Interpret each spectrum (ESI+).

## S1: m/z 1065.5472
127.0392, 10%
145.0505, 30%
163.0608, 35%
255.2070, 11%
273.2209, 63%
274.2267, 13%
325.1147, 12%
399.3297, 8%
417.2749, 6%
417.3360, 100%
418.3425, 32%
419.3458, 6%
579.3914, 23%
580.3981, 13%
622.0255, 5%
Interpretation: Composition C51H85O23+; not identified further. This scan alone may not settle the call. It comes off at 5.1 min.

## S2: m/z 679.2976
166.0869, 39% [C9H12NO2+]
204.0653, 23%
297.1240, 19% [C17H17N2O3+]
299.1386, 20%
315.1335, 23%
325.1191, 36% [C18H17N2O4+]
326.1250, 8%
337.1188, 100% [C19H17N2O4+]
338.1211, 22%
357.1435, 12% [C14H21N4O7+]
369.1450, 17%
450.2011, 12%
462.2007, 19%
463.2042, 7%
464.2178, 45% [C23H32N2O8+•]
465.2170, 13%
476.1805, 7%
490.1978, 96%
491.2004, 36%
492.2099, 8%
522.2244, 50%
523.2283, 23%
524.2327, 7%
611.2478, 7%
629.2600, 9%
647.2710, 27%
648.2742, 10%
679.2963, 8% [precursor]
Interpretation: [M+H]+ of C35H42N4O10; best candidate, uncertain: Hv-NCC-1, COC(=O)C1C(=O)c2c([nH]c(Cc3[nH]c(C=O)c(C)c3CCO)c2C)C1c1[nH]c(CC2NC(=O)C(C(O)CO)=C2C)c(C)c1CCC(=O)O. It comes off at 4.3 min.
Chance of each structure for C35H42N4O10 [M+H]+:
- Hv-NCC-1, COC(=O)C1C(=O)c2c([nH]c(Cc3[nH]c(C=O)c(C)c3CCO)c2C)C1c1[nH]c(CC2NC(=O)C(C(O)CO)=C2C)c(C)c1CCC(=O)O (0.69)
- none of these (0.31)

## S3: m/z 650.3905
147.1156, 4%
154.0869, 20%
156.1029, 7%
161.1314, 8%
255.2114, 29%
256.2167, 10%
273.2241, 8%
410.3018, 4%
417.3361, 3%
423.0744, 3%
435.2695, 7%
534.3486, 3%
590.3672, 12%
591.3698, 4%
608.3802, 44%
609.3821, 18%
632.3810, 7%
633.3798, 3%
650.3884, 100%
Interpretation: Precursor loses H2O to 632.3810, C2H2O to 608.3802. It comes off at 4.5 min.

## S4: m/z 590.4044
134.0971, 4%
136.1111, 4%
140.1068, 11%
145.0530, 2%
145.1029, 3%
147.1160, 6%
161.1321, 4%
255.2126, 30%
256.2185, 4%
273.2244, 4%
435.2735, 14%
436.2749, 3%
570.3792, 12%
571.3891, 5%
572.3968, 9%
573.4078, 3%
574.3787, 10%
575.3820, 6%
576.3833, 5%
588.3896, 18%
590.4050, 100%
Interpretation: Ion C34H56NO7+, likely [M+H]+ of C34H55NO7; structure open. It comes off at 4.3 min.

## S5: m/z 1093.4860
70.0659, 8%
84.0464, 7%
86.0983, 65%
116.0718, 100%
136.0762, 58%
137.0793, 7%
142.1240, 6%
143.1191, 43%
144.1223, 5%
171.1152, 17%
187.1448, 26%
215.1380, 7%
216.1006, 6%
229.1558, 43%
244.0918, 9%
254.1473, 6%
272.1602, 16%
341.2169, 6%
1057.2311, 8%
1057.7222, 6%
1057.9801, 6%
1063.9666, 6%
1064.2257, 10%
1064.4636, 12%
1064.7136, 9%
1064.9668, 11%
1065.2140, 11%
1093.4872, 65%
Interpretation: Small ions: 143.1191 C7H15N2O+, 142.1240 C8H16NO+, 116.0718 C5H10NO2+, 70.0659 C4H8N+. It comes off at 5.3 min.

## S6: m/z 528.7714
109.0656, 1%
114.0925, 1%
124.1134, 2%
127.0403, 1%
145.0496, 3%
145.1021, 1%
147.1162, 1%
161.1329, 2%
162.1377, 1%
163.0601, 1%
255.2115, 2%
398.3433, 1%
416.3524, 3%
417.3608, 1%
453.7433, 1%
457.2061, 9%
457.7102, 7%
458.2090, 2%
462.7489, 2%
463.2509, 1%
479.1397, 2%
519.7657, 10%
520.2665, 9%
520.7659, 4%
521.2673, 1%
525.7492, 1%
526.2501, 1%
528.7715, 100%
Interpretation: Small ions: 161.1329 C12H17+, 145.1021 C11H13+, 127.0403 C6H7O3+, 124.1134 C8H14N+, 114.0925 C6H12NO+. It comes off at 4.5 min.

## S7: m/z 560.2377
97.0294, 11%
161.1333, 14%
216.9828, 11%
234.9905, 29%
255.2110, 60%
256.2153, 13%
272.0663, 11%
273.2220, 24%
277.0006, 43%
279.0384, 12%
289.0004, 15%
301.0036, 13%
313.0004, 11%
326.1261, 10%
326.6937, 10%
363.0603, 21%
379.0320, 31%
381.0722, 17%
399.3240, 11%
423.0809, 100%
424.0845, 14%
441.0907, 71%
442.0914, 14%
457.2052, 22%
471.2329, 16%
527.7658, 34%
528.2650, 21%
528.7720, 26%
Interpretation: Small ions: 161.1333 C12H17+, 97.0294 C5H5O2+. It comes off at 4.5 min.

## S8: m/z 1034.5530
133.0530, 4% [C8H7NO+•]
145.0501, 5% [C6H9O4+]
163.0608, 5% [C6H11O5+]
255.2116, 9% [C19H27+]
259.0823, 3% [C11H15O7+]
273.2214, 10%
399.3239, 5%
416.3450, 5% [C31H44+•]
417.3377, 9% [C27H45O3+]
580.3866, 3% [C32H54NO8+]
622.0224, 4%
741.4445, 5% [C39H65O13+]
742.4492, 3%
873.4769, 4% [C40H73O20+]
1032.4902, 3%
1034.5552, 100% [precursor]
Interpretation: Composition C50H84NO21+; not identified further. It comes off at 4.6 min.

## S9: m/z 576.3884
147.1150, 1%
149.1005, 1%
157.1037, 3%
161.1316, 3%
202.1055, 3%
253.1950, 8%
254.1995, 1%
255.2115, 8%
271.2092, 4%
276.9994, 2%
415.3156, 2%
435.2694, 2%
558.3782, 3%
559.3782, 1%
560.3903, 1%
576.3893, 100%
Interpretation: Best ion formula, uncertain: C33H54NO7+. This scan alone may not settle the call. It comes off at 4.5 min.

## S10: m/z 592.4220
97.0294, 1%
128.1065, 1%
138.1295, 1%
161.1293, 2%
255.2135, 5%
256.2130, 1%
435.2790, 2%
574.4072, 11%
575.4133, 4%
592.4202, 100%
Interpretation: Small ions: 138.1295 C9H16N+, 97.0294 C5H5O2+. It comes off at 4.7 min.

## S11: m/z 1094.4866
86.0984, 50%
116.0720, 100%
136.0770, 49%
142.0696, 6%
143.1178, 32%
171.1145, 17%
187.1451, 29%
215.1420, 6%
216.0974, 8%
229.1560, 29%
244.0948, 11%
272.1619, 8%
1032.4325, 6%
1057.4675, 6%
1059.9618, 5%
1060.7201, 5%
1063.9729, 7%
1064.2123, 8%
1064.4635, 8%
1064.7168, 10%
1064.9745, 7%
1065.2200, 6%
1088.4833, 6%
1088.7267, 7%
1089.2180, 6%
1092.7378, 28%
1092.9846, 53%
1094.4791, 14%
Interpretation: Small ions: 136.0770 C8H10NO+, 116.0720 C5H10NO2+. Possible markers: 136.0770 (tyrosine immonium). It comes off at 5.3 min.

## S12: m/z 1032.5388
397.3122, 5% [C27H41O2+]
415.3224, 14% [C27H43O3+]
416.3231, 6%
417.3341, 7%
739.4303, 6% [C39H63O13+]
740.4379, 4% [C39H64O13+•]
741.4440, 8% [C39H65O13+]
1032.5392, 100% [precursor]
Interpretation: Tentatively CC1OC(OC2C(OC3CCC4(C)C(=CCC5C4CCC4(C)C5CC5OC6(CCC(C(=O)CC(C)(O)CC(=O)O)CO6)C(C)C54)C3)OC(CO)C(OC3OC(CO)C(O)C(O)C3O)C2O)C(O)C(O)C1O or a related isomer (C50H78O21, [M+NH4]+). It comes off at 4.5 min.

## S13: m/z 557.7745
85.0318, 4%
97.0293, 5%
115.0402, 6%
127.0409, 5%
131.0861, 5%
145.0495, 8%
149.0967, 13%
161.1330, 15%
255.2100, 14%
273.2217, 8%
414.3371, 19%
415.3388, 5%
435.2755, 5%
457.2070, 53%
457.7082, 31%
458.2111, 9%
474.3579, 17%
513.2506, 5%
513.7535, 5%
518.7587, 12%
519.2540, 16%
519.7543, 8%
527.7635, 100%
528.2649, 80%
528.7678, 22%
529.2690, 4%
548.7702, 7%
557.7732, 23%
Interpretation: Small ions: 161.1330 C12H17+, 131.0861 C10H11+, 115.0402 C5H7O3+, 97.0293 C5H5O2+. It comes off at 4.3 min.

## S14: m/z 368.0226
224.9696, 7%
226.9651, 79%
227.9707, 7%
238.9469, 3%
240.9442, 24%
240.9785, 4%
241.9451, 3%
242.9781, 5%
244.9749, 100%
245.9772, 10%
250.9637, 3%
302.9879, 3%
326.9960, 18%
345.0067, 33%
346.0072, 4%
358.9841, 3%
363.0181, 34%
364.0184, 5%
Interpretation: Likely inorganic or metal-containing ion. It comes off at 4.8 min.

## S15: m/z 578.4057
85.0310, 1%
114.0929, 1% [C6H12NO+]
119.0862, 1% [C9H11+]
126.1270, 1%
145.0525, 1%
145.1015, 1% [C11H13+]
147.1180, 2% [C11H15+]
159.1161, 1%
161.1331, 5% [C12H17+]
162.1381, 1%
173.1328, 1% [C13H17+]
255.2112, 13% [C19H27+]
256.2138, 2%
273.2216, 5% [C19H29O+]
274.2247, 1%
379.0312, 1%
398.3384, 1%
416.3519, 1%
435.2747, 3% [C25H39O6+]
436.2808, 1%
560.3959, 7% [C33H54NO6+ (loss of H2O)]
561.3956, 3%
562.3942, 1%
578.4053, 100% [precursor]
Interpretation: [M+H]+ of C33H55NO7; probably CC1CCC2(NC1)OC1CC3C4CCC5CC(OC6OC(CO)C(O)C(O)C6O)CCC5(C)C4CCC3(C)C1C2C or a near isomer. It comes off at 4.5 min.
Chance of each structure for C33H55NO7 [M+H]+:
- CC1CCC2(NC1)OC1CC3C4CCC5CC(OC6OC(CO)C(O)C(O)C6O)CCC5(C)C4CCC3(C)C1C2C (0.71)
- none of these (0.29)

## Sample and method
Source given for the study: food metagenome
Acquired on: maXis
Time: Day 6
Extract: ethanol
Method: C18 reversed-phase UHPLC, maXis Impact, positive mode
Material: tomato
Dataset: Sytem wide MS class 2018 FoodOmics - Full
